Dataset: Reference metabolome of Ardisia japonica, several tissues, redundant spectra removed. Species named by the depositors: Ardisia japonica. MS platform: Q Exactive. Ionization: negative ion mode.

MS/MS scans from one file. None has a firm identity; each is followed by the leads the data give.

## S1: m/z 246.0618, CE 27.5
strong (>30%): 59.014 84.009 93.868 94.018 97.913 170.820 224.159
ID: Best ion formula, uncertain: C9H12NO7-. Some main peaks are unassigned, so the spectrum may be mixed.

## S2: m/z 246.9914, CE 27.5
strong (>30%): 152.011 [C7H4O4-•] 167.035 [C8H7O4-]
medium (5-30%): 79.957 96.960 [HO4S-] 108.022 [C6H4O2-•] 123.045 [C7H7O2-] 246.992 [C8H7O7S- (precursor)]
weak (<5%): 59.014 72.993 149.024 168.039 186.956 203.002 [C7H7O5S-] 228.981
ID: [M-H]- of C8H8O7S; probably vanillic acid sulfateacid lactone, COc1cc(C(=O)O)ccc1OS(=O)(=O)O or a near isomer. Likely class: Benzene and substituted derivatives.
Possible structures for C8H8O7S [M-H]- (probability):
- vanillic acid sulfateacid lactone, COc1cc(C(=O)O)ccc1OS(=O)(=O)O, p=45%
- 4-methoxy-3-(sulfooxy)benzoic acid, COc1ccc(C(=O)O)cc1OS(=O)(=O)O, p=10%
- something else, p=45%

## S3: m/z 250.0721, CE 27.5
strong (>30%): 88.040 [C3H6NO2-] 132.030 [C4H6NO4- (*NC(CC(=O)O)C(=O)O)]
medium (5-30%): 71.014 [C3H3O2-] 115.004 [C4H3O4- (*C(CC(=O)O)C(=O)O)] 250.072 [C12H12NO5- (precursor)]
weak (<5%): 59.014 91.055 [C7H7- (*Cc1ccccc1)] 114.020 [C4H4NO3-] 133.034 135.045 [C8H7O2-] 163.035 178.058 206.082
ID: [M-H]- of C12H13NO5, probably Phenylacetylaspartic acid, O=C(O)CC(NC(=O)Cc1ccccc1)C(=O)O.
Possible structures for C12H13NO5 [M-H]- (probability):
- Phenylacetylaspartic acid, O=C(O)CC(NC(=O)Cc1ccccc1)C(=O)O, p=85%
- something else, p=15%

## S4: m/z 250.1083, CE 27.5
strong (>30%): 137.996 167.144 207.103 [C12H15O3-] 223.134
medium (5-30%): 59.014 [C2H3O2-] 61.988 108.022 [C6H4O2-•] 110.001 152.012 [C7H4O4-•] 164.084 165.129 192.079 [C11H12O3-•] 218.119 234.114
weak (<5%): 56.014 123.009 133.089 205.123 228.273
ID: Best ion formula, uncertain: C13H16NO4-.

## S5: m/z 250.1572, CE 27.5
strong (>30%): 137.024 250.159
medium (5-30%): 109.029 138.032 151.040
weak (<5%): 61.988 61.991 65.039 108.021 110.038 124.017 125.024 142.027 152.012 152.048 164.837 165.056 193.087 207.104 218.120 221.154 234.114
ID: By mass alone: 109.029 C6H5O2-. Tentative formulas, best first: C11H25NO3P- (75% of fragment height). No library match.

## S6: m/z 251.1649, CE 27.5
strong (>30%): 195.175 [C13H23O-] 251.165 [C15H23O3- (precursor)]
medium (5-30%): 110.001 193.160 [C13H21O-]
weak (<5%): 80.027 81.034 83.050 111.009 137.996 167.144 179.181 196.179 223.134 239.164
ID: [M-H]- of C15H24O3; a weak lead is 3-hydroxy-4-undecylcyclobut-3-ene-1,2-dione, CCCCCCCCCCCc1c(O)c(=O)c1=O or something close to it.
Possible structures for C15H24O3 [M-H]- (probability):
- 3-hydroxy-4-undecylcyclobut-3-ene-1,2-dione, CCCCCCCCCCCc1c(O)c(=O)c1=O, p=69%
- something else, p=31%

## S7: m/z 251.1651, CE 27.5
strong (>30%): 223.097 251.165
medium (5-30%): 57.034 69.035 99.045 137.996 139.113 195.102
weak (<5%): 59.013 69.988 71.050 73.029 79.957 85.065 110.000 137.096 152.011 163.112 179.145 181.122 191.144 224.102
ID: Best ion formula, uncertain: C15H23O3-.

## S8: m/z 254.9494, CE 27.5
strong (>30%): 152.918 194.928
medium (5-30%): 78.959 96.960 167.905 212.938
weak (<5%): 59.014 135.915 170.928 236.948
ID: Reads as inorganic or metal-containing ion.

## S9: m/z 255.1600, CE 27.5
strong (>30%): 72.993 [C2HO3-] 255.160 [C14H23O4- (precursor)]
medium (5-30%): 87.009 [C3H3O3-]
weak (<5%): 59.014 [C2H3O2-] 61.988 70.916 73.029 78.959 96.960 124.016 152.917 167.144 [C11H19O-] 169.160 [C11H21O-] 170.883 172.880 181.161 186.955 194.927 197.155 [C12H21O2-] 199.170 [C12H23O2-] 209.154 219.846 223.134 237.149
ID: Likely formula C14H24O4 ([M-H]-, ion C14H23O4-).

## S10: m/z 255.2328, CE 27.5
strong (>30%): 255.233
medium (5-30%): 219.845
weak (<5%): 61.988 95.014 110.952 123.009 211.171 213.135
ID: Likely formula C16H32O2 ([M-H]-, ion C16H31O2-).

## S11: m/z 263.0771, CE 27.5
strong (>30%): 59.014 [C2H3O2-]
weak (<5%): 61.988 101.025 152.918 219.176
ID: Likely formula C10H16O8 ([M-H]-, ion C10H15O8-).
Possible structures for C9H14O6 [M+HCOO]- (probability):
- triacetin, CC(=O)OCC(COC(C)=O)OC(C)=O, p=14%
- something else, p=86%

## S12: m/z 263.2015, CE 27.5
strong (>30%): 263.202 [C17H27O2- (precursor)]
weak (<5%): 58.906 59.014 [C2H3O2-] 60.051 71.014 [C3H3O2-] 80.940 97.029 [C5H5O2-] 123.045 [C7H7O2-] 134.895 163.149 [C12H19-] 209.805 219.175 [C15H23O-] 219.212 [C16H27-] 221.191 [C15H25O-] 235.206 [C16H27O-]
ID: Likely formula C17H28O2 ([M-H]-, ion C17H27O2-).

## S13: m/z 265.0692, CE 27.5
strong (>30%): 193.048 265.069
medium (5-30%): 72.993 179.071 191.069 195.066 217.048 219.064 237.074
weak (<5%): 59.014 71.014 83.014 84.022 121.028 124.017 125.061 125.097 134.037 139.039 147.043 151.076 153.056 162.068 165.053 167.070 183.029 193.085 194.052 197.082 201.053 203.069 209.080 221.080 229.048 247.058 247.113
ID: Neutral losses: CH2O2 to 219.064, C2H2O3 to 191.069. By mass alone: 72.993 C2HO3-. Formula: undetermined. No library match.

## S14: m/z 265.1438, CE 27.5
strong (>30%): 265.145 [C15H21O4- (precursor)]
medium (5-30%): 96.022 [C5H4O2-•] 96.960 124.017 [C6H4O3-•] 152.011 [C7H4O4-•] 237.149 [C14H21O3-]
weak (<5%): 59.014 79.957 95.014 111.009 [C5H3O3-] 123.009 151.004 165.019 166.027 [C8H6O4-•] 167.144 184.001
ID: Ion formula C15H21O4-; adduct and structure open. Likely class: Organooxygen compounds.

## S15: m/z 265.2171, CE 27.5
strong (>30%): 265.217 [C17H29O2- (precursor)]
medium (5-30%): 57.034 [C3H5O-] 84.022 96.960 247.207 [C17H27O-]
weak (<5%): 71.050 80.027 123.009 124.016 162.839 195.175 223.207 [C15H27O-] 233.191 [C16H25O-] 237.222 [C16H29O-] 247.113
ID: Tentatively the lipid FA 17:2 (C17H30O2, [M-H]-).

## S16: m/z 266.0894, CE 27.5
strong (>30%): 134.047 [C5H4N5- deprotonated adenine]
medium (5-30%): 266.089 [C10H12N5O4- (precursor)]
weak (<5%): 92.025 107.036 [C4H3N4-] 135.051
ID: [M-H]- of C10H13N5O4, probably Adenosine, Nc1ncnc2c1ncn2C1OC(CO)C(O)C1O.
Possible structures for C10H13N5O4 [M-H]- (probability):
- Adenosine, Nc1ncnc2c1ncn2C1OC(CO)C(O)C1O, p=78%
- something else, p=22%
